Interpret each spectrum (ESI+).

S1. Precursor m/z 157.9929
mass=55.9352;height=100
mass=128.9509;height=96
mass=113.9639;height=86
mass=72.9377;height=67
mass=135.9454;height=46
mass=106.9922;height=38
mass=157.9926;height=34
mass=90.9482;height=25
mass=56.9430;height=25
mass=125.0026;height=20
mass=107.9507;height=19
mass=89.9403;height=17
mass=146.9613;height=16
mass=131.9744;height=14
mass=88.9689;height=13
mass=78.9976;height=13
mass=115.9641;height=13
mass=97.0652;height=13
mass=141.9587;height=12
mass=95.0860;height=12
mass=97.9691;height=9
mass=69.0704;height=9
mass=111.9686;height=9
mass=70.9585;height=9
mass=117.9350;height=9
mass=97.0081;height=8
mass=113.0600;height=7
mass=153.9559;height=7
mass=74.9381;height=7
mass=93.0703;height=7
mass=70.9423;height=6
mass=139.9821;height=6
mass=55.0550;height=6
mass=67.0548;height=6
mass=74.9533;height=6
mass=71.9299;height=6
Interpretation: Likely inorganic or metal-containing ion. (p = 0.80). RT = 58 s

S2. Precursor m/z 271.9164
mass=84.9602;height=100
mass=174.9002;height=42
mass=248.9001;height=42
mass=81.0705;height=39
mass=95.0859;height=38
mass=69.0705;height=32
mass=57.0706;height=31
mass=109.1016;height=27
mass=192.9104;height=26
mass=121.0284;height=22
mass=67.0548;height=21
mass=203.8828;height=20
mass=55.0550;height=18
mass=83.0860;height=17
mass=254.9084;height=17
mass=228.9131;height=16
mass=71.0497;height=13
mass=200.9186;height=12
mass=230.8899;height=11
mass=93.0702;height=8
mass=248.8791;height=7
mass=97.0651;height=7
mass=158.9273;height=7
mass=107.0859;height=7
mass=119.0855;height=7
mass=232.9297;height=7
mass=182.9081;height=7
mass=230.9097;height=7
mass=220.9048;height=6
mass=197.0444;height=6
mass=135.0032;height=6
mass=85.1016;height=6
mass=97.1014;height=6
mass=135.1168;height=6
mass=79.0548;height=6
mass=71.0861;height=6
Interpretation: Likely inorganic or metal-containing ion. (p = 0.80). RT = 94 s

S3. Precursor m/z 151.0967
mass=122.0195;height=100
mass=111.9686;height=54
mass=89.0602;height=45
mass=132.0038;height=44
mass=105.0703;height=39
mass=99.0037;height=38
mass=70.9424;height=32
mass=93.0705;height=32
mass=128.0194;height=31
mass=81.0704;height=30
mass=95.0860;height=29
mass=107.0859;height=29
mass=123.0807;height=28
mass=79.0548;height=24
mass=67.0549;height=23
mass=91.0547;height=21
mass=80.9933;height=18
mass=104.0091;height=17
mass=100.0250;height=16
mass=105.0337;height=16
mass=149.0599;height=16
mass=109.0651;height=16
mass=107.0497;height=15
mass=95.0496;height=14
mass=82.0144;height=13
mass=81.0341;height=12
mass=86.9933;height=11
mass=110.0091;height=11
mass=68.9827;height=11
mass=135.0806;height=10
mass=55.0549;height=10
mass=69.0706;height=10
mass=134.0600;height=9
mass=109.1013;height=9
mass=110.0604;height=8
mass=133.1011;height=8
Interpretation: Tentative composition C6H15O4+. May be an in-source fragment. Much of the strong signal is not assigned to this ion. RT = 127 s

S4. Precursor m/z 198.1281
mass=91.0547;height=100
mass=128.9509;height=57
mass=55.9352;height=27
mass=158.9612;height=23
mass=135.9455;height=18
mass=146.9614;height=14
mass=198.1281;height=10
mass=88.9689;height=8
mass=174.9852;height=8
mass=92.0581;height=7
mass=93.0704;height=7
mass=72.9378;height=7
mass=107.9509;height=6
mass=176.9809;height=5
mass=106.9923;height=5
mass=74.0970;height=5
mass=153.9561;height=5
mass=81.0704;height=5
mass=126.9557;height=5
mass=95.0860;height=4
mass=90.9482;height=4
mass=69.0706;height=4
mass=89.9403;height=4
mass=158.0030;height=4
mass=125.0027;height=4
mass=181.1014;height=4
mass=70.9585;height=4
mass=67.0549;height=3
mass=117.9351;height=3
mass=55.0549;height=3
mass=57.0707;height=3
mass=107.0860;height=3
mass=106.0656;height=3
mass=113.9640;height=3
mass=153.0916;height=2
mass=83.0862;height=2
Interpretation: Composition C14H16N+; not identified further. Much of the strong signal is not assigned to this ion. RT = 133 s

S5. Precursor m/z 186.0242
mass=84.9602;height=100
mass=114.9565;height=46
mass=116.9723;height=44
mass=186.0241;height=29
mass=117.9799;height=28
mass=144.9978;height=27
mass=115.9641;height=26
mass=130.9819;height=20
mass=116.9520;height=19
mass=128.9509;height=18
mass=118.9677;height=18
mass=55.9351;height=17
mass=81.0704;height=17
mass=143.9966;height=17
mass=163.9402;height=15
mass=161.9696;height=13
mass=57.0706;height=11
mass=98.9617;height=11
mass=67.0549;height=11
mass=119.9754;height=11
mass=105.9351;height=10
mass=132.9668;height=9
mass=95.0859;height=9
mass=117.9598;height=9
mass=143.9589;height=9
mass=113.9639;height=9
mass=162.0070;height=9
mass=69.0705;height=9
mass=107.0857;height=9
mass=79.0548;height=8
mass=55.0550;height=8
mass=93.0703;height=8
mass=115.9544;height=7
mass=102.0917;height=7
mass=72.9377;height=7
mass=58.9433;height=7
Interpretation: Likely inorganic or metal-containing ion. (p = 0.80). RT = 35 s

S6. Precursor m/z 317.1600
mass=212.2006;height=100
mass=93.0702;height=86 "C7H9+"
mass=69.0706;height=52 "C5H9+"
mass=315.1762;height=46
mass=95.0859;height=42 "C7H11+"
mass=263.1628;height=36 "C14H21N3O2+•"
mass=81.0704;height=36 "C6H9+"
mass=91.0547;height=29 "C7H7+"
mass=115.0755;height=27 "C6H11O2+"
mass=175.0016;height=26
mass=213.2035;height=26
mass=179.0343;height=23
mass=109.1014;height=22 "C8H13+"
mass=79.0547;height=21 "C6H7+"
mass=111.0806;height=14 "C7H11O+"
mass=67.0549;height=13 "C5H7+"
mass=156.9918;height=13
mass=107.0856;height=12 "C8H11+"
mass=109.0646;height=11 "C7H9O+"
mass=139.0743;height=11 "C6H9N3O+•"
mass=294.1473;height=11
mass=178.0503;height=11 "C9H8NO3+"
mass=151.0386;height=11 "C8H7O3+"
mass=95.0494;height=10 "C6H7O+"
mass=121.1014;height=10 "C9H13+"
mass=57.0705;height=9 "C4H9+"
mass=123.0801;height=9 "C8H11O+"
mass=185.0806;height=9
mass=55.0550;height=8 "C4H7+"
mass=155.0697;height=8
mass=281.1746;height=8
mass=155.1423;height=7
mass=159.1166;height=7 "C12H15+"
mass=89.0599;height=7
mass=71.0863;height=7 "C5H11+"
mass=85.1017;height=7 "C6H13+"
Interpretation: Tentative composition C16H21N4O3+. This spectrum alone may not be enough to confirm it. (p = 0.70). RT = 155 s

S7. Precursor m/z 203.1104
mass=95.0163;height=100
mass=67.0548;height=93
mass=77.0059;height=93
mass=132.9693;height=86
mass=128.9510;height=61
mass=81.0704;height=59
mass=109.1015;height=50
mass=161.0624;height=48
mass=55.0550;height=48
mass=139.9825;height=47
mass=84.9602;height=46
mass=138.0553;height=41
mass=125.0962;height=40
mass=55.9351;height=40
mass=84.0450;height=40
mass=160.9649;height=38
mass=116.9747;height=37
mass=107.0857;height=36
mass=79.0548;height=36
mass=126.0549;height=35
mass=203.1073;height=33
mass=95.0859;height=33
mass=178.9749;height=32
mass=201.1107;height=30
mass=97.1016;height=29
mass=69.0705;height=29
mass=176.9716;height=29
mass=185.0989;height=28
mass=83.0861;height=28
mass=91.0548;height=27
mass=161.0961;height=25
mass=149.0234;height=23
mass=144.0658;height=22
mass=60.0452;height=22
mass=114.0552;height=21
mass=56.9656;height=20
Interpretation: Tentative composition C10H19O2S+. This spectrum alone may not be enough to confirm it. RT = 131 s

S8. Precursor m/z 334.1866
mass=93.0702;height=100 "C7H9+"
mass=115.0756;height=63 "C6H11O2+"
mass=185.0807;height=60 "C9H13O4+"
mass=69.0705;height=55 "C5H9+"
mass=274.0919;height=27
mass=111.0805;height=24 "C7H11O+"
mass=121.0285;height=21 "C7H5O2+"
mass=67.0549;height=20 "C5H7+"
mass=179.0334;height=19 "C9H7O4+"
mass=81.0703;height=18 "C6H9+"
mass=230.0458;height=16
mass=97.0650;height=15 "C6H9O+"
mass=91.0545;height=9 "C7H7+"
mass=95.0857;height=8 "C7H11+"
mass=60.0450;height=8 "C2H6NO+"
mass=107.0858;height=8 "C8H11+"
mass=55.0550;height=7 "C4H7+"
mass=73.0654;height=7 "C4H9O+"
mass=150.0544;height=7 "C8H8NO2+"
mass=167.0336;height=7 "C8H7O4+"
mass=151.0385;height=7 "C8H7O3+"
mass=95.0496;height=7 "C6H7O+"
mass=138.0547;height=6 "C7H8NO2+"
mass=136.0390;height=6 "C7H6NO2+"
mass=214.0701;height=6
mass=145.1013;height=6 "C11H13+"
mass=332.2147;height=6
mass=109.1012;height=6 "C8H13+"
mass=316.0997;height=6
mass=109.0650;height=6 "C7H9O+"
mass=197.0434;height=6
mass=119.0850;height=6 "C9H11+"
mass=317.1622;height=5
mass=79.0548;height=5 "C6H7+"
mass=121.1014;height=5 "C9H13+"
mass=83.0860;height=5 "C6H11+"
Interpretation: Tentative composition C15H28NO7+. This spectrum alone may not be enough to confirm it. (p = 0.50). RT = 154 s

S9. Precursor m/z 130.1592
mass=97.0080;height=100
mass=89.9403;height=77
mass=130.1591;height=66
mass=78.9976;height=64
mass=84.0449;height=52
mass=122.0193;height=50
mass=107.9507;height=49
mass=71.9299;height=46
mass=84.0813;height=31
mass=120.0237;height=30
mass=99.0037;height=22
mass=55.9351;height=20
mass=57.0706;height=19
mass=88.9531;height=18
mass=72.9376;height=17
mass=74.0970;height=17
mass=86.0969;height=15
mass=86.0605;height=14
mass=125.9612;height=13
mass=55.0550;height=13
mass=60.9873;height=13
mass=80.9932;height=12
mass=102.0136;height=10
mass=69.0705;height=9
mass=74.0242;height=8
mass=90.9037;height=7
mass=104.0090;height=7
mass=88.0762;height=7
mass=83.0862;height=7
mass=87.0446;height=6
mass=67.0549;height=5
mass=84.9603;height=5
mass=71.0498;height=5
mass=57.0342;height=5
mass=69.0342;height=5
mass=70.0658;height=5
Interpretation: Tentative composition C8H20N+. Much of the strong signal is not assigned to this ion. RT = 64 s

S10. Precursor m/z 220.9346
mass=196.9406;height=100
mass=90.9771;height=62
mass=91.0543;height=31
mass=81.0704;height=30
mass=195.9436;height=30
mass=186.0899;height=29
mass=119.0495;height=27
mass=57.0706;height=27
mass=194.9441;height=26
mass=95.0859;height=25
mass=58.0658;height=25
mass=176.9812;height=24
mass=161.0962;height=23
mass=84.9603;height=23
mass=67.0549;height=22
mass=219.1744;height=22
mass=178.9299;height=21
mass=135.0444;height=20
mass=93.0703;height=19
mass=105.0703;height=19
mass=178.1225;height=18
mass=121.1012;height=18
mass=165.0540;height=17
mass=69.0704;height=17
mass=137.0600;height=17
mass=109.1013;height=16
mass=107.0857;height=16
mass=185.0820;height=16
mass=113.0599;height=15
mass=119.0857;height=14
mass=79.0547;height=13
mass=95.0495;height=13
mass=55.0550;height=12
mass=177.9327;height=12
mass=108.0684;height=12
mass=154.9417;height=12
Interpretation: No formula scored well. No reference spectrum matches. RT = 70 s

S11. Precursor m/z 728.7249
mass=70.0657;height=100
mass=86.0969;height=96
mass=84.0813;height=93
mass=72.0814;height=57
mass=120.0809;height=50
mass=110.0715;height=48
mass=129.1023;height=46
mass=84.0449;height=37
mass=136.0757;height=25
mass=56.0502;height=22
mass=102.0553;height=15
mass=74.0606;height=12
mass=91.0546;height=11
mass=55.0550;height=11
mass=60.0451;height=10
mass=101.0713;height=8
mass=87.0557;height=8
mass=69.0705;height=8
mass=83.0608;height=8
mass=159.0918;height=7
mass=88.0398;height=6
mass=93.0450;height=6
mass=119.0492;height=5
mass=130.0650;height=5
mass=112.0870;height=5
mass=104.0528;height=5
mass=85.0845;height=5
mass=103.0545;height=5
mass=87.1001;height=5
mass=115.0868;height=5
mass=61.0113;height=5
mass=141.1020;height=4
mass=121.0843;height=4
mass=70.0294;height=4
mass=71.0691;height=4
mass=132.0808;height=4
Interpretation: By mass alone: 159.0918 C10H11N2+, 136.0757 C8H10NO+, 130.0650 C9H8N+, 129.1023 C6H13N2O+, 120.0809 C8H10N+, 112.0870 C5H10N3+, 110.0715 C5H8N3+, 102.0553 C4H8NO2+, 101.0713 C4H9N2O+, 93.0450 C5H5N2+, 91.0546 C7H7+, 88.0398 C3H6NO2+, 87.0557 C3H7N2O+, 86.0969 C5H12N+, 84.0813 C5H10N+, 84.0449 C4H6NO+, 83.0608 C4H7N2+, 74.0606 C3H8NO+, 72.0814 C4H10N+, 70.0657 C4H8N+, 69.0705 C5H9+, 60.0451 C2H6NO+, 56.0502 C3H6N+, 55.0550 C4H7+. Possible markers: 136.0757 (tyrosine immonium), 120.0809 (phenylalanine immonium), 110.0715 (histidine immonium). Candidate ion formulas, none certain: C49H94NO2+ (score 0.24, explains 76%). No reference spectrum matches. RT = 153 s

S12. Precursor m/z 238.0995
mass=59.0499;height=100 "C3H7O+"
mass=89.0602;height=62
mass=125.0153;height=62 "C7H6Cl+"
mass=95.0859;height=56 "C7H11+"
mass=67.0549;height=55 "C5H7+"
mass=213.9224;height=52
mass=238.0986;height=48 "precursor"
mass=81.0704;height=46 "C6H9+"
mass=103.0757;height=44
mass=57.0706;height=42 "C4H9+"
mass=183.9115;height=38
mass=55.9352;height=33
mass=69.0705;height=31 "C5H9+"
mass=55.0550;height=27 "C4H7+"
mass=93.0704;height=27 "C7H9+"
mass=133.0863;height=26
mass=109.1015;height=25 "C8H13+"
mass=84.9603;height=24
mass=83.0860;height=24 "C6H11+"
mass=220.0884;height=24 "C13H15ClN+ loss of H2O"
mass=56.9656;height=23
mass=236.1255;height=23
mass=207.0570;height=22 "C12H12ClO+ loss of CH5N"
mass=105.0338;height=22 "C7H5O+"
mass=215.0592;height=21
mass=79.0548;height=21 "C6H7+"
mass=121.1014;height=21 "C9H13+"
mass=163.0754;height=20
mass=105.0701;height=19 "C8H9+"
mass=98.9757;height=17
mass=57.0343;height=16 "C3H5O+"
mass=97.0650;height=16 "C6H9O+"
mass=179.0611;height=15
mass=133.1016;height=15 "C10H13+"
mass=91.0548;height=15 "C7H7+"
mass=221.1170;height=15
Interpretation: [M+H]+ of C13H16ClNO; a weak lead is Ketamine, CNC1(c2ccccc2Cl)CCCCC1=O or something close to it. This spectrum alone may not be enough to confirm it. (p = 0.51). RT = 134 s.
Structure candidates for C13H16ClNO [M+H]+, most likely first: 41% Ketamine, CNC1(c2ccccc2Cl)CCCCC1=O; 6% 1-(2-chlorophenyl)-2-methyliminocyclohexan-1-ol, CN=C1CCCCC1(O)c1ccccc1Cl; 53% none of these

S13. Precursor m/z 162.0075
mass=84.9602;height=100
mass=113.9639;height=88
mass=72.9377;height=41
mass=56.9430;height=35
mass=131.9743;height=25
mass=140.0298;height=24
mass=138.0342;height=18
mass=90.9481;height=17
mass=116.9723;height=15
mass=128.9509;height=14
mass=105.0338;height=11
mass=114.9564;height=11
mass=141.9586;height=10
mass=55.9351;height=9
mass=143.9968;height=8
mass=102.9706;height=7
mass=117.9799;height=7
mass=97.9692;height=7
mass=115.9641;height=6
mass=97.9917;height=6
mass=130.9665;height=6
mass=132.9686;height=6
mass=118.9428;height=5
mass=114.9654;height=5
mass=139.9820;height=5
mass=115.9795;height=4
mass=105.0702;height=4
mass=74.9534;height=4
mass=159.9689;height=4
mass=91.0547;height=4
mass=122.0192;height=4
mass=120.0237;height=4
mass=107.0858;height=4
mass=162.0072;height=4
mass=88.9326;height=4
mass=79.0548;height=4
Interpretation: Likely inorganic or metal-containing ion. (p = 0.80). RT = 33 s

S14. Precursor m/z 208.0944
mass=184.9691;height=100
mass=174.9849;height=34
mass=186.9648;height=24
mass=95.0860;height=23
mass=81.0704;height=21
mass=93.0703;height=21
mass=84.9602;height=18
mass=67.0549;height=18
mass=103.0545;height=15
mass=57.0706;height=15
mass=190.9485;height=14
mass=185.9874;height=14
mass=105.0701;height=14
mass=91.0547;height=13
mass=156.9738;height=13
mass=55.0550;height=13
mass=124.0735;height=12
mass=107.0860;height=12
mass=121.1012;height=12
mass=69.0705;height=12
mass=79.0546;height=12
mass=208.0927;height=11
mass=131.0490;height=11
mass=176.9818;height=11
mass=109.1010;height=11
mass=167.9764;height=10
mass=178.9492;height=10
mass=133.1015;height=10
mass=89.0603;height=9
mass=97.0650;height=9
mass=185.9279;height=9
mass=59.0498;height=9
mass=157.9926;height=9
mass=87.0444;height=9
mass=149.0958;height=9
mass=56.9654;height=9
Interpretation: By mass alone: 109.1010 C8H13+, 107.0860 C8H11+, 97.0650 C6H9O+, 95.0860 C7H11+, 93.0703 C7H9+, 89.0603 C4H9O2+, 87.0444 C4H7O2+, 81.0704 C6H9+, 79.0546 C6H7+, 69.0705 C5H9+, 67.0549 C5H7+, 59.0498 C3H7O+, 57.0706 C4H9+. No formula scored well. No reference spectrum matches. RT = 41 s

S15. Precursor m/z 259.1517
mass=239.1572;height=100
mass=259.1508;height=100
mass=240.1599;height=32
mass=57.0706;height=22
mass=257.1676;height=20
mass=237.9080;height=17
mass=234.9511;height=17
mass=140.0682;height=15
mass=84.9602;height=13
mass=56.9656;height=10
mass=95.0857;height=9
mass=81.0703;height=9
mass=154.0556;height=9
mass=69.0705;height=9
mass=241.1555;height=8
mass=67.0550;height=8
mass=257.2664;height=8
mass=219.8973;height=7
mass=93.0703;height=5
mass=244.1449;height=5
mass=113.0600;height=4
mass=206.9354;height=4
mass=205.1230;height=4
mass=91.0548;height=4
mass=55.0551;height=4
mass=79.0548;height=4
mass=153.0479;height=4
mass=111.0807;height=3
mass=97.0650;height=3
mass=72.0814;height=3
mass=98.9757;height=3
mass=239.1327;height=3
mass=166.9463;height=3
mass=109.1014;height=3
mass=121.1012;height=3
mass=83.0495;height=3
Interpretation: By mass alone: 95.0857 C7H11+, 81.0703 C6H9+, 69.0705 C5H9+, 67.0550 C5H7+, 57.0706 C4H9+. No formula scored well. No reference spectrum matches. RT = 135 s

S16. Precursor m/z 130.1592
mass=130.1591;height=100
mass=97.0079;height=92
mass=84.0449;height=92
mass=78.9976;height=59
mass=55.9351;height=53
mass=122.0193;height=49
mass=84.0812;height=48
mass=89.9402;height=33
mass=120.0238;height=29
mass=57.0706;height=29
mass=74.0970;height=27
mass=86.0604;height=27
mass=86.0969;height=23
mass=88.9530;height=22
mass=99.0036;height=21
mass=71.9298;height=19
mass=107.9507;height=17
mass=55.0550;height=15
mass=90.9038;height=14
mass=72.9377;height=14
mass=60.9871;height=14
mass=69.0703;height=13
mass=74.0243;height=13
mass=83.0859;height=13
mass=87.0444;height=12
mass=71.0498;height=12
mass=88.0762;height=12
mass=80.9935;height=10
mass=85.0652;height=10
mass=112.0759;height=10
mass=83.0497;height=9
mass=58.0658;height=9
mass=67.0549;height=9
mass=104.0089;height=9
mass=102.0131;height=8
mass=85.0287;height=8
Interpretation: Tentative composition C8H20N+. Much of the strong signal is not assigned to this ion. RT = 29 s

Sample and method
Mass spectrometer: Q Exactive
Run type: blank
Method: C8 column, positive mode, Q Exactive
Dataset: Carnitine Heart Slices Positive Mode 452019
